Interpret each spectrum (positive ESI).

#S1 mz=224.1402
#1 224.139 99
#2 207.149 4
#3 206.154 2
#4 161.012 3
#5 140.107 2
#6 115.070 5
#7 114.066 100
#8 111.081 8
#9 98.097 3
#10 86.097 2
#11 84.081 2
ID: Low-mass fragments fit 114.066 C4H8N3O+, 111.081 C7H11O+. Formula: undetermined. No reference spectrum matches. RT = 137 s

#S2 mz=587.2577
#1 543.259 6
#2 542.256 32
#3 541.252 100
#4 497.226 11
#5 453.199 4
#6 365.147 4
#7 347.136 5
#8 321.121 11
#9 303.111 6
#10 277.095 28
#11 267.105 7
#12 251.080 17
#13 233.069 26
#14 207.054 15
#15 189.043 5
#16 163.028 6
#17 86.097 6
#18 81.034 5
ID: Precursor loses CH2O2 to 541.252. Low-mass fragments fit 86.097 C5H12N+. Formula: undetermined. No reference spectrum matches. RT = 139 s

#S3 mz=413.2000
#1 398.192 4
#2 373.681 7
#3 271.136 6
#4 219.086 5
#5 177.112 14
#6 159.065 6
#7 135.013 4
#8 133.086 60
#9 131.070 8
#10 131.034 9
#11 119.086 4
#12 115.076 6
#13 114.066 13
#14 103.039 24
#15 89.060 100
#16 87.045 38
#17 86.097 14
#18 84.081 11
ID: Low-mass fragments fit 115.076 C6H11O2+, 114.066 C4H8N3O+, 103.039 C4H7O3+, 89.060 C4H9O2+, 87.045 C4H7O2+, 86.097 C5H12N+, 84.081 C5H10N+. Formula: undetermined. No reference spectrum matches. RT = 140 s

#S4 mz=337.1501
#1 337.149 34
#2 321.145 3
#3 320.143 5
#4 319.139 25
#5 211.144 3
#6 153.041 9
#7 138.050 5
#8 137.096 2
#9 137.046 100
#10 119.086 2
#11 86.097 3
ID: Ion formula probably C15H21N4O5+. RT = 141 s.
Fragment ions: m/z 137.046 C5H5N4O+; m/z 153.041 C5H5N4O2+ (C10H16O3 lost); m/z 319.139 C15H19N4O4+ (H2O lost); m/z 337.149 C15H21N4O5+ precursor

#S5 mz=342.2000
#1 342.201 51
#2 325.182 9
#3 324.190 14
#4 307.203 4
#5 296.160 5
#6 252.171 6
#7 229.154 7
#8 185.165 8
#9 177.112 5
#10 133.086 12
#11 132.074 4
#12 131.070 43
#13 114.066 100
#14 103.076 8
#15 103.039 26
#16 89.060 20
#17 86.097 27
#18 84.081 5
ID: Precursor loses H2O to 324.190. Low-mass fragments fit 114.066 C4H8N3O+, 103.076 C5H11O2+, 103.039 C4H7O3+, 89.060 C4H9O2+, 86.097 C5H12N+, 84.081 C5H10N+. Tentative formulas, best first: C14H29N3NaO5+ 0.08. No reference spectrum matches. RT = 141 s

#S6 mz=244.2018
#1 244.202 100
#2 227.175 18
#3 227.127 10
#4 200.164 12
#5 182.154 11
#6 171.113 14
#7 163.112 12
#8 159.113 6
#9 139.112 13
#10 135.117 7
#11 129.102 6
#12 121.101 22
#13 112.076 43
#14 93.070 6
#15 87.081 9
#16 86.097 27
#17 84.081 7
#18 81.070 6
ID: Ion formula probably C12H26N3O2+. The call may need more than this one scan. RT = 141 s.
Fragment ions: m/z 81.070 C6H9+ (C6H17N3O2 lost); m/z 84.081 C5H10N+ (C7H16N2O2 lost); m/z 86.097 C5H12N+ (C7H14N2O2 lost); m/z 87.081 C5H11O+ (C7H15N3O lost); m/z 93.070 C7H9+ (C5H17N3O2 lost); m/z 112.076 C6H10NO+ (C6H16N2O lost); m/z 121.101 C9H13+ (C3H13N3O2 lost); m/z 129.102 C6H13N2O+ (C6H13NO lost); m/z 135.117 C10H15+ (C2H11N3O2 lost); m/z 139.112 C9H15O+ (C3H11N3O lost); m/z 159.113 C7H15N2O2+ (C5H11N lost); m/z 171.113 C8H15N2O2+ (C4H11N lost); m/z 182.154 C11H20NO+ (CH6N2O lost); m/z 200.164 C11H22NO2+ (CH4N2 lost); m/z 227.175 C12H23N2O2+ (NH3 lost); m/z 244.202 C12H26N3O2+ precursor

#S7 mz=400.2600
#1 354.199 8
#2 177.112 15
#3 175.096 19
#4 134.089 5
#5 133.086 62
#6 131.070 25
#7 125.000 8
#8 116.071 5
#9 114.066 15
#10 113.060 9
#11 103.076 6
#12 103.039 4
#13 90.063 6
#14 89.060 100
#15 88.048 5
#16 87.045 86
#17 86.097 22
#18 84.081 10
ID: Low-mass fragments fit 116.071 C5H10NO2+, 114.066 C4H8N3O+, 113.060 C6H9O2+, 103.076 C5H11O2+, 89.060 C4H9O2+, 87.045 C4H7O2+, 86.097 C5H12N+, 84.081 C5H10N+. Formula: undetermined. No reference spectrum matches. RT = 145 s

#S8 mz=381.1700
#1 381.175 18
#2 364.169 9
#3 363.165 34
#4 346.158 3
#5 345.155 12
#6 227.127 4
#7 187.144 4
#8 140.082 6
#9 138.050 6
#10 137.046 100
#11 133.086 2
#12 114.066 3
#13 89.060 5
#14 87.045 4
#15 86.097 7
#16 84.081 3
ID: Low-mass fragments fit 140.082 C6H10N3O+, 89.060 C4H9O2+, 86.097 C5H12N+. Formula: undetermined. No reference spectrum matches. RT = 146 s

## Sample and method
Organism: Homo sapiens
Instrument: Q Exactive
Preparation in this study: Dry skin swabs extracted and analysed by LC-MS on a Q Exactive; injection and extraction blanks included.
Clinical group: post rupture
Material: skin swab, left hip (dry swab)
Time: 18 days since placement
Project: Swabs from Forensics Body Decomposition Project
Keywords: Corpse, Swab, Decomposition
MassIVE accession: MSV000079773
